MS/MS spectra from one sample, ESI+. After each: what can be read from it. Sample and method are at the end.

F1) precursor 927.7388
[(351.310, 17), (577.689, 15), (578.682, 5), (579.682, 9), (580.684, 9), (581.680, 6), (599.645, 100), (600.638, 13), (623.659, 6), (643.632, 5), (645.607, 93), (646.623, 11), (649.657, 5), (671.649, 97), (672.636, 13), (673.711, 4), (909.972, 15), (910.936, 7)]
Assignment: Tentative composition C59H100NaO6+. Retention time: 4211 s.

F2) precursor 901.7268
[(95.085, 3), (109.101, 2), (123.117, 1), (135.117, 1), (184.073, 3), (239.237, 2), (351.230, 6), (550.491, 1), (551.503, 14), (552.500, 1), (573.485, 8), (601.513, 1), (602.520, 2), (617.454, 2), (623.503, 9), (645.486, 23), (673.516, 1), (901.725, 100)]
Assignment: Tentative composition C57H98NaO6+. Retention time: 4212 s.

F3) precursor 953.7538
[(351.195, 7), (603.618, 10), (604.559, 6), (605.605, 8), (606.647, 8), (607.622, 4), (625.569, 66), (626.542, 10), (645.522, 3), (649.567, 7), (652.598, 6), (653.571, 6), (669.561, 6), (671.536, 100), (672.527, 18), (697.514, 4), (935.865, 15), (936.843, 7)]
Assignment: Tentative composition C61H102NaO6+. Retention time: 4217 s.

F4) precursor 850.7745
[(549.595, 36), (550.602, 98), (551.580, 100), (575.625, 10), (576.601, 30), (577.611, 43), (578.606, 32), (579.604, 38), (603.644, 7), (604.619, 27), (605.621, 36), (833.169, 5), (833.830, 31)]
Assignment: Tentative composition C53H102NO6+. The selected precursor is its M+2 isotope peak. Retention time: 4222 s.

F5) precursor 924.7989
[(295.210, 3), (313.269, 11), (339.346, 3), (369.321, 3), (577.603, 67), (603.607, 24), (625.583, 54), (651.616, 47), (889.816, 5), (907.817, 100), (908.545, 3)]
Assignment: Ion formula C59H106NO6+; adduct and structure open. This scan alone may not settle the call. Retention time: 4224 s.

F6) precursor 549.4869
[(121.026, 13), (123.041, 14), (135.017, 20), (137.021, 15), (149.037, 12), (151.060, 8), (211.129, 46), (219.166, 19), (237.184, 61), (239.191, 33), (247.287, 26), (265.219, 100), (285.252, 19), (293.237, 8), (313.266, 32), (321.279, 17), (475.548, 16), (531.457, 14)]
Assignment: Tentative composition C35H65O4+. Retention time: 4174 s.

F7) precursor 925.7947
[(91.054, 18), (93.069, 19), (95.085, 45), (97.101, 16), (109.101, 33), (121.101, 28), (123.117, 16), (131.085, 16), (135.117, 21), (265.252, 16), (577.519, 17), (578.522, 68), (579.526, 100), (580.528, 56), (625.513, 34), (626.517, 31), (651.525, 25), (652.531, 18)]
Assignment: Tentative composition C58H105N2O6+. Another ion of the same compound would help confirm this. Retention time: 4210 s.

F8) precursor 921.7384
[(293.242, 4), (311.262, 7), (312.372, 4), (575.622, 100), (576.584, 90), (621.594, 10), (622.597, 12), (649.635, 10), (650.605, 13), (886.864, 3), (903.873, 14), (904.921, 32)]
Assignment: Tentative composition C54H102N2O7P+. Another ion of the same compound would help confirm this. Retention time: 4160 s.

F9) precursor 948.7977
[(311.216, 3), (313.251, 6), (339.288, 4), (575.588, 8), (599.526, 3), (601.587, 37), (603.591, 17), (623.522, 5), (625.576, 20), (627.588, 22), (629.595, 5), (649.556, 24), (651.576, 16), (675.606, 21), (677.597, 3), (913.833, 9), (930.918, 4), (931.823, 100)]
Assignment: Main product ions: 675.606 C47H79O2+, 649.556 C44H73O3+, 627.588 C46H75+, 625.576 C39H77O5+, 623.522 C38H71O6+, 313.251 C22H33O+. Tentative composition C61H106NO6+. Retention time: 4199 s.

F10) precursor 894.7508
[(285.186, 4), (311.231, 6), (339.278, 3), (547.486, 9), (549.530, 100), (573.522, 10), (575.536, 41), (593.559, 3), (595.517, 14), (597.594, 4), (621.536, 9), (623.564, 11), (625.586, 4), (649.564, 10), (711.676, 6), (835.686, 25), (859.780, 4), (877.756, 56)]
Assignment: Tentative composition C57H100NO6+. Retention time: 4148 s.

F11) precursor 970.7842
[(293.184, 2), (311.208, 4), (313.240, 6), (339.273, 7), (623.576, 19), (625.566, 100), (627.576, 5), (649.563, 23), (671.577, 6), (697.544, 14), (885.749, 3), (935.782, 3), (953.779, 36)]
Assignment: Tentative composition C63H104NO6+. This scan alone may not settle the call. Retention time: 4161 s.

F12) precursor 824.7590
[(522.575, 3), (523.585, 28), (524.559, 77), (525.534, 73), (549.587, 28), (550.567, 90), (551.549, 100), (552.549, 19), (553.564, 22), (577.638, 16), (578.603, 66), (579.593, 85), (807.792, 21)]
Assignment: Tentative composition C51H100NO6+. The selected precursor is its M+2 isotope peak. Retention time: 4221 s.

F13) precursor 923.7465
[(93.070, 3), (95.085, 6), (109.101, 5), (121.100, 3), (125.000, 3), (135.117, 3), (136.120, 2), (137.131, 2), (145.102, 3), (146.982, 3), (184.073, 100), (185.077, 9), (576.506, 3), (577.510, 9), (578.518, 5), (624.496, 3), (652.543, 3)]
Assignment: Small ions: 109.101 C8H13+, 95.085 C7H11+. No formula scored well. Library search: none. Retention time: 4167 s.

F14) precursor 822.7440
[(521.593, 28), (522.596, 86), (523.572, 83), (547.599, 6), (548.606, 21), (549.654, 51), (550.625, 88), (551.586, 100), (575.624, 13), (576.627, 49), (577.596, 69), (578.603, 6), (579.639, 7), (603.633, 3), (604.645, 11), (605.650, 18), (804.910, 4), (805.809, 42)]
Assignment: Tentative composition C51H98NO6+. The selected precursor is its M+2 isotope peak. Retention time: 4175 s.

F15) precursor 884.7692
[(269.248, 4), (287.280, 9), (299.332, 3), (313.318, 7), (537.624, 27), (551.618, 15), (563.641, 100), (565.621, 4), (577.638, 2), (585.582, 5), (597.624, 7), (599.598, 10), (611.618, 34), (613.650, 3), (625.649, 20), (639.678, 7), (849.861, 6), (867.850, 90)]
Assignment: Tentative composition C56H102NO6+. This scan alone may not settle the call. Retention time: 4204 s.

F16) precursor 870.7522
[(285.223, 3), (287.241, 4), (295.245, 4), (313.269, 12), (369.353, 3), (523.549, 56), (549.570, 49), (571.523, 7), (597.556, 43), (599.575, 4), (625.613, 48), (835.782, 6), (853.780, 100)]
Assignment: Tentative composition C55H100NO6+. Retention time: 4170 s.

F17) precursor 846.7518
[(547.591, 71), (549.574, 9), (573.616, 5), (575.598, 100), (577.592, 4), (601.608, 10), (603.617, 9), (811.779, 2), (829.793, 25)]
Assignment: Tentative composition C53H100NO6+. This scan alone may not settle the call. Retention time: 4179 s.

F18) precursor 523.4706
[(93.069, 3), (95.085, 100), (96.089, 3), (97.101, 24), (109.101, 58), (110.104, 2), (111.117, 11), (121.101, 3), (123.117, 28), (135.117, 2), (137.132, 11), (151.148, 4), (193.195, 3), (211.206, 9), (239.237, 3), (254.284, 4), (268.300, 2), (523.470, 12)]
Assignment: Tentative composition C33H63O4+. Retention time: 4172 s.

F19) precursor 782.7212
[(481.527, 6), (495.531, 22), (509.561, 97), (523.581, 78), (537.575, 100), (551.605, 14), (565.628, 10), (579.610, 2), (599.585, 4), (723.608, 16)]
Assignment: Fragments: 565.628 C39H81O+, 523.581 C36H75O+. Tentative composition C48H96NO6+. Retention time: 4201 s.

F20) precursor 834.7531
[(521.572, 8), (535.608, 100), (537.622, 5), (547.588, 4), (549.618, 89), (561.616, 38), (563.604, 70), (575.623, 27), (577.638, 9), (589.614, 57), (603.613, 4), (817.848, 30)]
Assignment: Tentative composition C52H100NO6+. This scan alone may not settle the call. Retention time: 4200 s.

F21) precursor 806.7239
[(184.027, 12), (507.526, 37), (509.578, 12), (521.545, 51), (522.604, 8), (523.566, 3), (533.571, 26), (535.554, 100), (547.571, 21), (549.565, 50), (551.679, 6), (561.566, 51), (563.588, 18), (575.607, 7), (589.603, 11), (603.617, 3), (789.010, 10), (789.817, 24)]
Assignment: Ion formula C50H96NO6+; adduct and structure open. This scan alone may not settle the call. Retention time: 4154 s.

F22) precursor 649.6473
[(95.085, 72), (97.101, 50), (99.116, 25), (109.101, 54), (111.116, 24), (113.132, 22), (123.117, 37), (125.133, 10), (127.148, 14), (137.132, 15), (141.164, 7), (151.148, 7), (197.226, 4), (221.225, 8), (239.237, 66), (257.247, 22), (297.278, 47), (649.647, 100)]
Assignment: Tentative composition C43H85O3+. Another ion of the same compound would help confirm this. Retention time: 4157 s.

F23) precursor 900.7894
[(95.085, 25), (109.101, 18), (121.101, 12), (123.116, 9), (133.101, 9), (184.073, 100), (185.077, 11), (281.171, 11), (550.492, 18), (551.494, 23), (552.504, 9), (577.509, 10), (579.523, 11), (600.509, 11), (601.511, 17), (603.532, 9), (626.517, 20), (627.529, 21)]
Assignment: Small ions: 133.101 C10H13+, 121.101 C9H13+, 109.101 C8H13+, 95.085 C7H11+. No formula scored well. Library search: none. Retention time: 4214 s.

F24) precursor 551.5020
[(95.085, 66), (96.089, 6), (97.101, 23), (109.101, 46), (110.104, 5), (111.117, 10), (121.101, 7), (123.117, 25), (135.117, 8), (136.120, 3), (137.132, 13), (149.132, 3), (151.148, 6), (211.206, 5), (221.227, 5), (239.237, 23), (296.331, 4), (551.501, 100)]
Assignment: Tentative composition C35H67O4+. This scan alone may not settle the call. Retention time: 4223 s.

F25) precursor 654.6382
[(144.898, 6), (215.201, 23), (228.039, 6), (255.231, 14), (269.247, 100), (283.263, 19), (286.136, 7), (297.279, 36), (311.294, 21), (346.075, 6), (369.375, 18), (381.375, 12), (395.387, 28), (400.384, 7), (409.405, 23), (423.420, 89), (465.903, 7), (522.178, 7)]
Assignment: Fragments: 423.420 C28H55O2+, 269.247 C17H33O2+. [M+NH4]+ of C41H80O4; a weak lead is 9-tetracosanoyloxyheptadecanoic acid, CCCCCCCCCCCCCCCCCCCCCCCC(=O)OC(CCCCCCCC)CCCCCCCC(=O)O or something close to it. Class: Fatty Acyls. Retention time: 4172 s.

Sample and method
Sample origin: Homo sapiens
MS platform: LTQ Orbitrap Velos
Preparation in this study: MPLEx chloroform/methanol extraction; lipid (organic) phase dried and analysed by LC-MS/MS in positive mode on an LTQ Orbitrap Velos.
Treatment: mock infection
Material: Calu-3 2B4 cells
Method: lipidomics, positive mode
Time: 3 hours
Study: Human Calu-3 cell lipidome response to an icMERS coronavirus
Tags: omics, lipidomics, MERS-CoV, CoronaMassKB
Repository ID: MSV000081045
